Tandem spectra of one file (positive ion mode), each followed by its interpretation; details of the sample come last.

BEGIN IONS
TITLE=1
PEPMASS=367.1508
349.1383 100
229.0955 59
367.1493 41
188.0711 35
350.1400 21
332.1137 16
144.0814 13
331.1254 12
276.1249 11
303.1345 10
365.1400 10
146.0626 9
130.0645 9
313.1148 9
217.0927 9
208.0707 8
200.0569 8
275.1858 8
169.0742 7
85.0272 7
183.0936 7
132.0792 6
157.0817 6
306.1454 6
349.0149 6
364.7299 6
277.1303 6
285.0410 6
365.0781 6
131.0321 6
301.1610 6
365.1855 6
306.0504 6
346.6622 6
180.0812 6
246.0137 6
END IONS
Ion formula probably C17H23N2O7+. (p = 0.55). Observed at 2.4 min.

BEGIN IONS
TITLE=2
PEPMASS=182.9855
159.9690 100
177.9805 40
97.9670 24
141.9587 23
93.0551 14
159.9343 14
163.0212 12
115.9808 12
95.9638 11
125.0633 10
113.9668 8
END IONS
Reads as inorganic or metal-containing ion. (p = 0.80). Observed at 2.1 min.

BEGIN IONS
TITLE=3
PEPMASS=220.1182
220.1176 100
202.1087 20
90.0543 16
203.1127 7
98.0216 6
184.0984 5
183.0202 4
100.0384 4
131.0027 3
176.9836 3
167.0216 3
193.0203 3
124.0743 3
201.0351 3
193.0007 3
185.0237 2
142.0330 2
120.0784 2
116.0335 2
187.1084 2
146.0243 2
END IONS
[M+H]+ of C9H17NO5; a weak lead is pantothenic acid, CC(C)(CO)C(O)C(=O)NCCC(=O)O or something close to it. Observed at 1.8 min.

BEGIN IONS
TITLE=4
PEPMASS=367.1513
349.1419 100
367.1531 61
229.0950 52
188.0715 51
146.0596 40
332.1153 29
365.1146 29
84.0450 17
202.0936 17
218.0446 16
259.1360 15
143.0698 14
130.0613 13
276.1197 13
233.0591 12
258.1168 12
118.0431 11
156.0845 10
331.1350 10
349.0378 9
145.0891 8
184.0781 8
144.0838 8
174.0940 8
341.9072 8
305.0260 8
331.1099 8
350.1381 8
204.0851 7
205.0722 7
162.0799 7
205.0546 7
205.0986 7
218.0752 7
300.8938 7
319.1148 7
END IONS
Ion formula probably C17H23N2O7+. (p = 0.55). Observed at 2.4 min.
Ranked candidates for C17H22N2O7 [M+H]+: O=C(O)C(Cc1c[nH]c2ccccc12)NCC(=O)C(O)C(O)C(O)CO: 19% | N-(1-Deoxy-1-fructosyl)tryptophan, O=C(O)C(Cc1c[nH]c2ccccc12)NCC1(O)OC(CO)C(O)C1O: 10% | other: 71%

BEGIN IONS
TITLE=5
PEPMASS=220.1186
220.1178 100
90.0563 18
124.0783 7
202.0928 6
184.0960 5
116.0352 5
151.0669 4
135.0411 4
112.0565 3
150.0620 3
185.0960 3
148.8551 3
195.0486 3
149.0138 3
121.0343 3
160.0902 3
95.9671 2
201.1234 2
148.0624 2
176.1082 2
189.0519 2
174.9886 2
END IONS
Ion formula C9H18NO5+; adduct and structure open. Observed at 1.8 min.

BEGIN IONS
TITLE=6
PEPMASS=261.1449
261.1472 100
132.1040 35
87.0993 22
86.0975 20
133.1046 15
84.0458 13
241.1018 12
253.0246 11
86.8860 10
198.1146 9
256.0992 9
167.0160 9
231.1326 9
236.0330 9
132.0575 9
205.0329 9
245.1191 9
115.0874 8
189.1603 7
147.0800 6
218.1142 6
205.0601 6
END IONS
Losses from the precursor: C6H10O4 to 115.0874. Low-mass fragments fit 115.0874 C5H11N2O+, 86.0975 C5H12N+. Observed at 2.5 min.

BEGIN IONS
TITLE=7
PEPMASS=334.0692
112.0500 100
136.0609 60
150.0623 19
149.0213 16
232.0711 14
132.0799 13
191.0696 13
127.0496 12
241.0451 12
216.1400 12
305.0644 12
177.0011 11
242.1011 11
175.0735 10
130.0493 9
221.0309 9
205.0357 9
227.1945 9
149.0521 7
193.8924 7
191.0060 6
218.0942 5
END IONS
Low-mass fragments fit 127.0496 C5H7N2O2+, 112.0500 C4H6N3O+. Observed at 1.9 min.

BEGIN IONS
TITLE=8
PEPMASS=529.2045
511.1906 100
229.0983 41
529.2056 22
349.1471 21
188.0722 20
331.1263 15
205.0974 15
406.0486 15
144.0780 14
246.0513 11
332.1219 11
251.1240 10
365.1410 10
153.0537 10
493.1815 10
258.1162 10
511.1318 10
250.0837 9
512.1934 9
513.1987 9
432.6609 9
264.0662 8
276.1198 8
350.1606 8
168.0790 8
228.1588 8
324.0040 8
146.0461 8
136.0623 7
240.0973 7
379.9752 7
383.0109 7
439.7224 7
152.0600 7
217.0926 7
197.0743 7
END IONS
Likely formula C23H32N2O12 ([M+H]+, ion C23H33N2O12+). A better scan would help confirm this. (p = 0.89). Observed at 2.4 min.
Ranked candidates for C23H32N2O12 [M+H]+: NC(Cc1c[nH]c2ccccc12)C(=O)OC1C(OC2(CO)OC(CO)C(O)C2O)OC(CO)C(O)C1O: 10% | other: 90%

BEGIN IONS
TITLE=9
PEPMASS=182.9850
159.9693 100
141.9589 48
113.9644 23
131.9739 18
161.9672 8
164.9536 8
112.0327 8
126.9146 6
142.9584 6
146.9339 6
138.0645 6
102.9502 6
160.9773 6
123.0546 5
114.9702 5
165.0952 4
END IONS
Reads as inorganic or metal-containing ion. (p = 0.80). Observed at 2.1 min.

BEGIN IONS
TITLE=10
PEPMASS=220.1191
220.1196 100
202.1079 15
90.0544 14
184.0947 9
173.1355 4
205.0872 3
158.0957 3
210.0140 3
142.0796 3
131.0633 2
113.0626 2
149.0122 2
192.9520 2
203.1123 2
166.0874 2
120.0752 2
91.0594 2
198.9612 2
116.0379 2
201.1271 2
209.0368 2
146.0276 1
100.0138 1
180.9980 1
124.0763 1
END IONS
Likely formula C9H17NO5 ([M+H]+, ion C9H18NO5+). Observed at 1.8 min.

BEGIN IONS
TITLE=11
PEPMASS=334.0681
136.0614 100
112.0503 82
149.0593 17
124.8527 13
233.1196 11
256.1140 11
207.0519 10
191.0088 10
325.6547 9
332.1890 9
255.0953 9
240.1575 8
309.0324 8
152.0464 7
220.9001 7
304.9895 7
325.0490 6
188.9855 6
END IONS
Formula candidates: C14H12N3O7+, score 0.28. Observed at 1.8 min.

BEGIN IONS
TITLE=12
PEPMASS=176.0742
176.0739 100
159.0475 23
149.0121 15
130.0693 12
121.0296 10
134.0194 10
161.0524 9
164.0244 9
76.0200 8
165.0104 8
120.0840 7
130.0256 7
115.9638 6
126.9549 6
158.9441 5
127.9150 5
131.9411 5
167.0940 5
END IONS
Ion formula probably C7H14NO2S+. Observed at 1.7 min.

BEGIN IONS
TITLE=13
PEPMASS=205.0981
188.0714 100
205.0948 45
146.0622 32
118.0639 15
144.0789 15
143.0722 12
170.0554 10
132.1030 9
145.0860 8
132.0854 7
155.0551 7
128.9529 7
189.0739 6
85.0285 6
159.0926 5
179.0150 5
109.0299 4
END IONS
Tentatively Tryptophan, NC(Cc1c[nH]c2ccccc12)C(=O)O (C11H12N2O2, [M+H]+). A better scan would help confirm this. (p = 0.67). Observed at 1.9 min.
Ranked candidates for C11H12N2O2 [M+H]+: Tryptophan, NC(Cc1c[nH]c2ccccc12)C(=O)O: 67% | other: 33%

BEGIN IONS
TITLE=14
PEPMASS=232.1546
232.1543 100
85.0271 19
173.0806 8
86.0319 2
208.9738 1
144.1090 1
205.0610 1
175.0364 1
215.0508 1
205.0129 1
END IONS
Ion formula C11H22NO4+; adduct and structure open. Observed at 1.7 min.

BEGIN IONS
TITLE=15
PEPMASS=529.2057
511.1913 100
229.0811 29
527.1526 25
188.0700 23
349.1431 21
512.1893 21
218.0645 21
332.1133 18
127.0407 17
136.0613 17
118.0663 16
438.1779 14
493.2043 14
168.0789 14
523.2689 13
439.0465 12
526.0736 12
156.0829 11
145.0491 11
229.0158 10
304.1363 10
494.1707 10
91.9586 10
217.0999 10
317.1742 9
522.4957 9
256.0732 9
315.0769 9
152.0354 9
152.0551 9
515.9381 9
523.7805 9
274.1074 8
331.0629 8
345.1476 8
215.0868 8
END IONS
Formula candidates: C23H33N2O12+, score 0.09. Losses from the precursor: C6H12O6 to 349.1431. Low-mass fragments fit 118.0663 C8H8N+. Observed at 2.5 min.

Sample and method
Source: Mus musculus
MS platform: Bruker impact HD (Q-TOF)
Preparation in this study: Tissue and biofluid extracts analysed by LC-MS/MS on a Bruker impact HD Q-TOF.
This injection: time: embryonic day 17.5; material: fetal liver; treatment: poly(I:C) (maternal immune stimulation)
Title: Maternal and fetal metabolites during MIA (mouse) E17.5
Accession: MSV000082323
